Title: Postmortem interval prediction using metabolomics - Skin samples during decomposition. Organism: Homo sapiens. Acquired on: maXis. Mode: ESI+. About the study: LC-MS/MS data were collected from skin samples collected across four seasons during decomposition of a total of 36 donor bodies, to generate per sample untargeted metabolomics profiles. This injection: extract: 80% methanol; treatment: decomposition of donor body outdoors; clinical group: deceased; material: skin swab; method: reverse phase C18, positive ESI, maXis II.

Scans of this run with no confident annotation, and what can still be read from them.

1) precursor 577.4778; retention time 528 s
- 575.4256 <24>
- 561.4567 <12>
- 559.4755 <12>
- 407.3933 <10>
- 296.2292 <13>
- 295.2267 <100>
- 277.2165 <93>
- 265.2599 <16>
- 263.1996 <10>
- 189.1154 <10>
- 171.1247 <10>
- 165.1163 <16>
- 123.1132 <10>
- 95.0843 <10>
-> Tentative composition C36H65O5+. Estimated probability 0.59.
Assigned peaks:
561.4567 C35H61O5+ (loss of CH4)
559.4755 C36H63O4+ (loss of H2O)
295.2267 C18H31O3+
277.2165 C18H29O2+
263.1996 C17H27O2+
95.0843 C7H11+

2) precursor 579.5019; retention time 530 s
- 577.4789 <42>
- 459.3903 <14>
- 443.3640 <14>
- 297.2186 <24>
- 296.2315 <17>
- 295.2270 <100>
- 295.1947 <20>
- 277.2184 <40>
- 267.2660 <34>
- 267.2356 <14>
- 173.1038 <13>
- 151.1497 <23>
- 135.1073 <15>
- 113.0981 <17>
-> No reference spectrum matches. No confident formula. Fragments with one fitting formula: 151.1497 C11H19+.

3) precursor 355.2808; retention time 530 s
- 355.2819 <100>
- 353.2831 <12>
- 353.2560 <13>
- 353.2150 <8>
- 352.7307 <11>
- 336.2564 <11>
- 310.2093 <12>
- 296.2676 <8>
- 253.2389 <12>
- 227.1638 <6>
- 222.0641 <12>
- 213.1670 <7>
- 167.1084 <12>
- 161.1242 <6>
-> Tentative composition C21H39O4+. A better scan would help confirm this.

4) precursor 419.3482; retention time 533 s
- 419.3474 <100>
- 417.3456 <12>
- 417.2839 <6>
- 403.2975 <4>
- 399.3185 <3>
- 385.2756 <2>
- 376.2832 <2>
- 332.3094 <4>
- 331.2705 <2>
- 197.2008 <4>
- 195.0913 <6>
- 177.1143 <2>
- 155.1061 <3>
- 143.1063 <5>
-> Tentative composition C27H47O3+. A better scan would help confirm this.

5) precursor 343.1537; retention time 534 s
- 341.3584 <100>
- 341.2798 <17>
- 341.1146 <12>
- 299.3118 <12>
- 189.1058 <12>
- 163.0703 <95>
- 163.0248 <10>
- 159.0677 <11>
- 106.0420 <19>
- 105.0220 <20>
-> Ion formula C20H23O5+; adduct and structure open. A better scan would help confirm this. Much of the strong signal is not assigned to this ion.

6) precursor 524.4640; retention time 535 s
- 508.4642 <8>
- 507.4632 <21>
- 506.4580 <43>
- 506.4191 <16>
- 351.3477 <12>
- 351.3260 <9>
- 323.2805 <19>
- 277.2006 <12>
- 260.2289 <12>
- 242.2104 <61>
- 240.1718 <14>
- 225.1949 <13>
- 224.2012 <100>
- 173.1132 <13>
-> A weak lead: Cer 32:2;O3, C32H61NO4, [M+H]+. Estimated probability 0.57.
Assigned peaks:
506.4580 C32H60NO3+ (loss of H2O)
351.3260 C23H43O2+ (loss of C9H19NO2)
242.2104 C14H28NO2+
224.2012 C14H26NO+

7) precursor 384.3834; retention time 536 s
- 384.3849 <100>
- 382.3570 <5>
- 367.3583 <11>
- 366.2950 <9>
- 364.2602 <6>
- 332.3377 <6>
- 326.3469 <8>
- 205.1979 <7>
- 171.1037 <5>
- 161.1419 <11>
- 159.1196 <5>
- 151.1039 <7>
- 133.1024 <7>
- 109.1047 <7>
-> Tentative composition C24H50NO2+.

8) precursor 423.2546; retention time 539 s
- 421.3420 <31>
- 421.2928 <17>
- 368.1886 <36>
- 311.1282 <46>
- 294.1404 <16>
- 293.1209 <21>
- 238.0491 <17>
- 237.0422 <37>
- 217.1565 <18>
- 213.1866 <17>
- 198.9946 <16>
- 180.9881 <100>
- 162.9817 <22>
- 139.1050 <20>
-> Tentative composition C20H40O7P+. A better scan would help confirm this.
